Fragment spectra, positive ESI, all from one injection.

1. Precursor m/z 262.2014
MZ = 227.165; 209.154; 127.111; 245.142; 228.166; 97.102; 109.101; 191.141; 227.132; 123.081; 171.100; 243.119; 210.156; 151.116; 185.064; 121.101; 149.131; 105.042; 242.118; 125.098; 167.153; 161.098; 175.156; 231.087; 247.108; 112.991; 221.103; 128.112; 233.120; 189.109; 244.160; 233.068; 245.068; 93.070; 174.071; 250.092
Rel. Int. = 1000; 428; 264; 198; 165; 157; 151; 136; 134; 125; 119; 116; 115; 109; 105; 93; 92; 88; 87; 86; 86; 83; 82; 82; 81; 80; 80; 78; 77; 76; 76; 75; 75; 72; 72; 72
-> Ion formula probably C13H28NO4+. RT = 180 s.
Annotated peaks: 227.165 = C13H23O3+ (H2O + NH3 lost); 209.154 = C13H21O2+ (2 H2O + NH3 lost); 149.131 = C11H17+; 127.111 = C8H15O+; 123.081 = C8H11O+; 121.101 = C9H13+; 109.101 = C8H13+; 97.102 = C7H13+; 93.070 = C7H9+

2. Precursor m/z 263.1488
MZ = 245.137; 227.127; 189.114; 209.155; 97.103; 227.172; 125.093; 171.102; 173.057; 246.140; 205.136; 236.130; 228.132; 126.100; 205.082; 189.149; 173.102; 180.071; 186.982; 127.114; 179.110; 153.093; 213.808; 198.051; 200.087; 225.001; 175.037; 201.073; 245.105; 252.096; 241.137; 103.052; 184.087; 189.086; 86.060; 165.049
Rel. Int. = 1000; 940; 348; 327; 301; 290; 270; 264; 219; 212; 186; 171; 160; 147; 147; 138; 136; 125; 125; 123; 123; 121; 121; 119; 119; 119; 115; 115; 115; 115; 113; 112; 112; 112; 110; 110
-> A weak lead: MG 9:1;O2, C12H22O6, [M+H]+. Much of the strong signal is not assigned to this ion. RT = 187 s

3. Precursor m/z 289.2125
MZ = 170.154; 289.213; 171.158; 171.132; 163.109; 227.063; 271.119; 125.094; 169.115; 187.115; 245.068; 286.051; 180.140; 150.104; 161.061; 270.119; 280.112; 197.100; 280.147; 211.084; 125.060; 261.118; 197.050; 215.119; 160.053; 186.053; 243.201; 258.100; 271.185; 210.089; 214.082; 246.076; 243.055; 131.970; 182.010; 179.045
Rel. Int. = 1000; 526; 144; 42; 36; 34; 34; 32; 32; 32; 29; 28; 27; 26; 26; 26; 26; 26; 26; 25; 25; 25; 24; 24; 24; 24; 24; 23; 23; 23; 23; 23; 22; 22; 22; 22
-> Ranked ion formulas (unconfirmed): C14H29N2O4+ 0.18. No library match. RT = 193 s

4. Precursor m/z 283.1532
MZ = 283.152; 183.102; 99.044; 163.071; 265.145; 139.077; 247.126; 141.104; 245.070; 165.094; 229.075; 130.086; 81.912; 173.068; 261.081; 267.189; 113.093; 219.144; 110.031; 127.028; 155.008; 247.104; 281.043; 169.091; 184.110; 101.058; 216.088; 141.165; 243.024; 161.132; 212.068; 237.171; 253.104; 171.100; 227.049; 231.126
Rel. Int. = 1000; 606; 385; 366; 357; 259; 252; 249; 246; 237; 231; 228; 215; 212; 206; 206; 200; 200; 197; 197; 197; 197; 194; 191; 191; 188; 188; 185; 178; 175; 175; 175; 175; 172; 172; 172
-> Ion formula probably C15H23O5+. A better scan would help confirm this. Much of the strong signal is not assigned to this ion. RT = 193 s

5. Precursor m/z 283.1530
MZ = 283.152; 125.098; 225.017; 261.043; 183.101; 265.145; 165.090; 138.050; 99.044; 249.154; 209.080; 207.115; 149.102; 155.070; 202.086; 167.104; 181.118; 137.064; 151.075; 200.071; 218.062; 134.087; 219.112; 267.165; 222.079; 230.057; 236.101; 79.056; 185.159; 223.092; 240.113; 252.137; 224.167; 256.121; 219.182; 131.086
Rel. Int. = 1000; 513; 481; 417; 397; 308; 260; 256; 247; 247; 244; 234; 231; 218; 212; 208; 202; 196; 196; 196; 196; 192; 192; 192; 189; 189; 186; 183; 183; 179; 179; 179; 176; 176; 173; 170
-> Ion formula probably C15H23O5+. A better scan would help confirm this. Much of the strong signal is not assigned to this ion. RT = 194 s

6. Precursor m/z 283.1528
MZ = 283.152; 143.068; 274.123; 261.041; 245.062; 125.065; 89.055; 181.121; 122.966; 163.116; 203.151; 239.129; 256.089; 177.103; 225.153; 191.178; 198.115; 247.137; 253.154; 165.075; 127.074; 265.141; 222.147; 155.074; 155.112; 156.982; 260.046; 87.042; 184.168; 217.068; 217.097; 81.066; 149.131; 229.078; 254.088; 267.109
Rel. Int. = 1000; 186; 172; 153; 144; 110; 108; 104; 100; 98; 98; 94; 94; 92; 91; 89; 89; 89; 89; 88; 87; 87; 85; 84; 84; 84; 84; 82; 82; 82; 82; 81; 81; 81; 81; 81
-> Ion formula probably C15H23O5+. A better scan would help confirm this. RT = 197 s

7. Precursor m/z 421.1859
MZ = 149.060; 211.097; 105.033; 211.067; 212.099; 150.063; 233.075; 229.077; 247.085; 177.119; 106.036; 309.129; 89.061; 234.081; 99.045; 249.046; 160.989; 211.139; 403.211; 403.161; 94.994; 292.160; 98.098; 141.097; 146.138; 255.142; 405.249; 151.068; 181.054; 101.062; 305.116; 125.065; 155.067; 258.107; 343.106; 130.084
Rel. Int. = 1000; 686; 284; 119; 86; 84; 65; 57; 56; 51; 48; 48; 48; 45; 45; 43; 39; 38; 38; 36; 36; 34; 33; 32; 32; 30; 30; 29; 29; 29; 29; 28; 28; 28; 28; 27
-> Likely 2-(2-Hydroxyethoxy)ethyl benzoate, O=C(OCCOCCO)c1ccccc1 (C11H14O4, [2M+H]+). Likely class: Benzene and substituted derivatives. Another ion of the same compound would help confirm this. RT = 203 s.
Annotated peaks: 211.097 = C11H15O4+; 149.060 = C9H9O2+; 105.033 = C7H5O+ benzoyl; 99.045 = C5H7O2+; 89.061 = C4H9O2+

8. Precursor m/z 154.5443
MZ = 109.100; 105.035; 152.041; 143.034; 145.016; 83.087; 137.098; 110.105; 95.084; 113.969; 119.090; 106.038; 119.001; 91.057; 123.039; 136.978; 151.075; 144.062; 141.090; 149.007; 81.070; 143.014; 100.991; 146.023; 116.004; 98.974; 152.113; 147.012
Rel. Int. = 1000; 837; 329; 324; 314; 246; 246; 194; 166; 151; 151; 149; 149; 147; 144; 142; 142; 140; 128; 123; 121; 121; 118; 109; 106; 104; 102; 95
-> Formula: undetermined. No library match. RT = 204 s

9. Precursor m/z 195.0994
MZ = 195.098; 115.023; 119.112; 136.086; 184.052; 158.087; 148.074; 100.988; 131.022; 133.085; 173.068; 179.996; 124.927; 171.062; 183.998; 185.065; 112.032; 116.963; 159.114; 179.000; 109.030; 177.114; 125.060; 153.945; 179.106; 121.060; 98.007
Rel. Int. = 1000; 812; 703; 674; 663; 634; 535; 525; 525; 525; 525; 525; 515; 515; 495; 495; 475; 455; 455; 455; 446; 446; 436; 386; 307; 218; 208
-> The ion is C9H16NaO3+. Another ion of the same compound would help confirm this. Much of the strong signal is not assigned to this ion. RT = 207 s

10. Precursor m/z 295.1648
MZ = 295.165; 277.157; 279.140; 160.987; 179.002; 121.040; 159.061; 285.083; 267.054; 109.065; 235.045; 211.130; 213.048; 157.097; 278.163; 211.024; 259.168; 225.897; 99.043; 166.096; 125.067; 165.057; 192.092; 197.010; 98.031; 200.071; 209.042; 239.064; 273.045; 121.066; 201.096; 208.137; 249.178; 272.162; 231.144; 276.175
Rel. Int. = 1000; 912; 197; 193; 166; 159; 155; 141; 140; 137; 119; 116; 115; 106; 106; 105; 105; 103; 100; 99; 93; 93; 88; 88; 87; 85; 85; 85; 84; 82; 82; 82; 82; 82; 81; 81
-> Ranked ion formulas (unconfirmed): C15H23N2O4+ 0.71. Top candidate: [M+H]+ of C15H22N2O4. Under C15H23N2O4+: assigned ions: 277.157 C15H21N2O3+, 200.071 C12H10NO2+, 157.097 C7H13N2O2+, 121.066 C8H9O+, 121.040 C6H5N2O+, 109.065 C7H9O+, 99.043 C5H7O2+. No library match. RT = 208 s

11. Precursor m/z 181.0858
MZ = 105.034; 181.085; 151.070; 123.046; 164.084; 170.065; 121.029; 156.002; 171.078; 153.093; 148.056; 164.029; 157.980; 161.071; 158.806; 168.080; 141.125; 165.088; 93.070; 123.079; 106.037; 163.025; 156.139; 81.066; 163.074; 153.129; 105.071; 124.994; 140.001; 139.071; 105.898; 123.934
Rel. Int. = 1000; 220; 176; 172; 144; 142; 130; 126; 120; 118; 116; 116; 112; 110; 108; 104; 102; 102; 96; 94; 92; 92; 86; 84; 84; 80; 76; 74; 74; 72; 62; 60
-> Ion C10H13O3+, likely [M+H]+ of C10H12O3; structure open. RT = 210 s

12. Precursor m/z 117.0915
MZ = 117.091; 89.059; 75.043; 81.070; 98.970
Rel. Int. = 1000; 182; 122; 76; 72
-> Ion C6H13O2+, likely [M+H]+ of C6H12O2; structure open. RT = 212 s.
Annotated peaks: 117.091 = precursor; 89.059 = C4H9O2+ (C2H4 lost); 81.070 = C6H9+ (2 H2O lost); 75.043 = C3H7O2+ (C3H6 lost)
Possible structures for C6H12O2 [M+H]+ (probability): 0.25 Butyl acetate, CCCCOC(C)=O; 0.21 Methyl pentanoate, CCCCC(=O)OC; 0.08 2-methyl-3-propan-2-yloxyoxirane, CC(C)OC1OC1C; 0.03 3-propoxyoxetane, CCCOC1COC1; 0.43 none of these

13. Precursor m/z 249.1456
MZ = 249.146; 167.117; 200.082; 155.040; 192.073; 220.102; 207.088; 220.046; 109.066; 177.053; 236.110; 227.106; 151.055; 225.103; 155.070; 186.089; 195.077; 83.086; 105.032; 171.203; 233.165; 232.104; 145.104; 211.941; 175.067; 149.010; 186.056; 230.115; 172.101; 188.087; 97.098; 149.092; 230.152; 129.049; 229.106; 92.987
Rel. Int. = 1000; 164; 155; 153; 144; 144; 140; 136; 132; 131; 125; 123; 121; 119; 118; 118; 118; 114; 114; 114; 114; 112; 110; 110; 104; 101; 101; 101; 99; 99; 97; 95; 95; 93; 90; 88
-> The ion is C13H22NaO3+. Another ion of the same compound would help confirm this. Much of the strong signal is not assigned to this ion. RT = 213 s

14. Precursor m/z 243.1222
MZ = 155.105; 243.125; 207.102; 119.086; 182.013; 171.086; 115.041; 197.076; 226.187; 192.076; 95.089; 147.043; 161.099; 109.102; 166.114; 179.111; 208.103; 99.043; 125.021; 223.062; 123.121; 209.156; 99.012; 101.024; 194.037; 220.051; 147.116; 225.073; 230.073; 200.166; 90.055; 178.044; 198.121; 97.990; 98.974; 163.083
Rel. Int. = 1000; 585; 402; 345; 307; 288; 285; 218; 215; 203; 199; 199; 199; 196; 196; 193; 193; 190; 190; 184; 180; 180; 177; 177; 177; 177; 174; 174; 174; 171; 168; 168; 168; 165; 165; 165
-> Ion formula probably C12H19O5+. A better scan would help confirm this. Much of the strong signal is not assigned to this ion. RT = 215 s

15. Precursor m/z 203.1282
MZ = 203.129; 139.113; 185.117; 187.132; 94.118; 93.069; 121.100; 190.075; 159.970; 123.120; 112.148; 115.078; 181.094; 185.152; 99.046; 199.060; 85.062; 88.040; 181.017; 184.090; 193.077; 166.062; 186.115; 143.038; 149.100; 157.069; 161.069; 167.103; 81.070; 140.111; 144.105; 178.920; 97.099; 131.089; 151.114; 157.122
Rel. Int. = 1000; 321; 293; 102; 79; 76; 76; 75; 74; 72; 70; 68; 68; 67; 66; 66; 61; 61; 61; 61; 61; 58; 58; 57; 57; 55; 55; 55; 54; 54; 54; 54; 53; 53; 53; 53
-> The ion is C10H19O4+. RT = 216 s

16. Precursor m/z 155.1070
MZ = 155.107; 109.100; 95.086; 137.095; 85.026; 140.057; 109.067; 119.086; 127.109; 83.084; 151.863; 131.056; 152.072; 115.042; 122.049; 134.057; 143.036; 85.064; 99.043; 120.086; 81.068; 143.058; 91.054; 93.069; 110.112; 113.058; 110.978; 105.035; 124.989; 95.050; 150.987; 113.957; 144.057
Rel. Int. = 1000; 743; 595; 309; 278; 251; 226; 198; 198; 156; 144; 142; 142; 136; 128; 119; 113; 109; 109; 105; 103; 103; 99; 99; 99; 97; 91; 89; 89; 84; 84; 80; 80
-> The ion is C9H15O2+. RT = 217 s

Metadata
Species: Homo sapiens
Acquired on: maXis (Bruker Daltonics maXis series)
Preparation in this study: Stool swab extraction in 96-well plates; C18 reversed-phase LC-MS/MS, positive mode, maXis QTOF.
Material: human stool
Data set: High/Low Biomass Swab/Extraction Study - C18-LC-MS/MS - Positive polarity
